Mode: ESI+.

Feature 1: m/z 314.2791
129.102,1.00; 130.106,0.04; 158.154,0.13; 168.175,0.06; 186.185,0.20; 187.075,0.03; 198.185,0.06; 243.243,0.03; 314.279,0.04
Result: Formula candidates: C17H36N3O2+ (score 0.28, explains 44%). By mass alone: 129.102 C6H13N2O+. Observed at 15.2 min.

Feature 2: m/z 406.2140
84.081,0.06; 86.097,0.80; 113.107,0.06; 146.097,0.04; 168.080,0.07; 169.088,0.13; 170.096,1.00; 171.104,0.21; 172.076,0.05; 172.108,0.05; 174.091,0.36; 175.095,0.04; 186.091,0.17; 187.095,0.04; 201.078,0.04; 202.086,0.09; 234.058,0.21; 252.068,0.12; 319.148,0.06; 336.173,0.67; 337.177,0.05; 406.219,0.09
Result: [M+H]+ of C21H31N3O3S; a weak lead is CCCC(=O)NCCCCCNS(=O)(=O)c1cccc2c(N(C)C)cccc12 or something close to it. Likely class: Naphthalenes. Observed at 15.7 min.
Fragment ions: 406.219: C21H32N3O3S+ precursor; 319.148: C17H23N2O2S+ (C4H9NO lost); 234.058: C12H12NO2S+; 186.091: C12H12NO+; 174.091: C11H12NO+; 172.076: C11H10NO+; 170.096: C12H12N+; 169.088: C12H11N+•; 168.080: C4H14N3O2S+; 146.097: C10H12N+; 113.107: C6H13N2+; 86.097: C5H12N+; 84.081: C5H10N+
Chance of each structure for C21H31N3O3S [M+H]+: CCCC(=O)NCCCCCNS(=O)(=O)c1cccc2c(N(C)C)cccc12 (0.35); none of these (0.65)

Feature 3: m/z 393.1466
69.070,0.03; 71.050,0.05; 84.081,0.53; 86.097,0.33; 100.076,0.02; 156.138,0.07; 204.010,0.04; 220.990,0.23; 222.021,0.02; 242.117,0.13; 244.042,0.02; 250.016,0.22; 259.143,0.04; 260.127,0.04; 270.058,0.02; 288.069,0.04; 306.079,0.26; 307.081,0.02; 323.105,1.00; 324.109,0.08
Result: C19H25N2O5S+; most likely C19H24N2O5S as [M+H]+. No structure assigned. Observed at 15.4 min.

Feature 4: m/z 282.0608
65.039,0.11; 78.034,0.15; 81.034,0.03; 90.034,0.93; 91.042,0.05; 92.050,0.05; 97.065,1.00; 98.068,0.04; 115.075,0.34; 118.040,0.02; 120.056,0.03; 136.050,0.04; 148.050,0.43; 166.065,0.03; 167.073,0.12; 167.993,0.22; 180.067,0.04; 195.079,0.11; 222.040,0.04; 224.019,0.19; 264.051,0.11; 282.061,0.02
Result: Formula candidates: C7H17NNaO7S+ (score 0.09, explains 62%). Losses from the precursor: H2O to 264.051. By mass alone: 97.065 C6H9O+, 92.050 C6H6N+, 90.034 C6H4N+, 78.034 C5H4N+, 65.039 C5H5+. Observed at 15.9 min.

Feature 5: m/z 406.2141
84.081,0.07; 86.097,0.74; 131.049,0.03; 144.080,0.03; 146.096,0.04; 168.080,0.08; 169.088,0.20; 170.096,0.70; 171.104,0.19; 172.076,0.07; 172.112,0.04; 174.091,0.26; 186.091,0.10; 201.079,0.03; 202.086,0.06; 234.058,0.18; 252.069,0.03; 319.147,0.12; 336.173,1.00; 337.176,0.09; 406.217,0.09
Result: The ion is C21H32N3O3S+. Likely class: Naphthalenes. Observed at 15.3 min.
Fragment ions: 406.217: C21H32N3O3S+ precursor; 186.091: C12H12NO+; 174.091: C11H12NO+; 172.112: C12H14N+; 172.076: C11H10NO+; 171.104: C12H13N+•; 170.096: C12H12N+; 169.088: C12H11N+•; 86.097: C5H12N+; 84.081: C5H10N+

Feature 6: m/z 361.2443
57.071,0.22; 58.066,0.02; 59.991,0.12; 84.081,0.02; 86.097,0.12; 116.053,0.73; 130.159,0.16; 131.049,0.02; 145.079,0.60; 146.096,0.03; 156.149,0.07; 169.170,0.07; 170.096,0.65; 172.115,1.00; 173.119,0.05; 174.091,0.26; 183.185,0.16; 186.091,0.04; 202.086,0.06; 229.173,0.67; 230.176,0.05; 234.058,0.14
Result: By mass alone: 130.159 C8H20N+, 86.097 C5H12N+, 57.071 C4H9+. Observed at 16.0 min.

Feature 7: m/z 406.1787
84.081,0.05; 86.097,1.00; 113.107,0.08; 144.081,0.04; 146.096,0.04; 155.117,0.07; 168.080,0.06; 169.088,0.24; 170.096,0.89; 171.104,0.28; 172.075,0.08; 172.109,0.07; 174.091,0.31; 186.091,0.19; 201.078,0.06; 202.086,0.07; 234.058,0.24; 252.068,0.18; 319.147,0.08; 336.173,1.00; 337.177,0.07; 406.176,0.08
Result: C20H28N3O4S+; most likely C20H27N3O4S as [M+H]+. No structure assigned. Observed at 15.7 min.
Fragment ions: 406.176: C20H28N3O4S+ precursor; 202.086: C12H12NO2+; 186.091: C12H12NO+; 174.091: C11H12NO+; 172.075: C11H10NO+; 171.104: C12H13N+•; 170.096: C12H12N+; 169.088: C12H11N+•; 155.117: C8H15N2O+; 146.096: C10H12N+; 144.081: C10H10N+; 113.107: C6H13N2+; 86.097: C5H12N+; 84.081: C5H10N+
Chance of each structure for C20H27N3O4S [M+H]+: CC(=O)C(=O)NCCCCCNS(=O)(=O)c1cccc2c(N(C)C)cccc12 (in silico) (0.13); none of these (0.87)

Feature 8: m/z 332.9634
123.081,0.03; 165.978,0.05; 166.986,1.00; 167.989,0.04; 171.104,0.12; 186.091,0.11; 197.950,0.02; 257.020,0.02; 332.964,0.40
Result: Possibly a dimer of the ion at 166.986. Formula candidates: C10H6FN2O6S2+ (score 0.59, explains 59%). Top candidate: [M+H]+ of C10H5FN2O6S2. Observed at 14.9 min.

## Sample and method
Source given for the study: environmental samples
Method: carboxylic derivatization
Data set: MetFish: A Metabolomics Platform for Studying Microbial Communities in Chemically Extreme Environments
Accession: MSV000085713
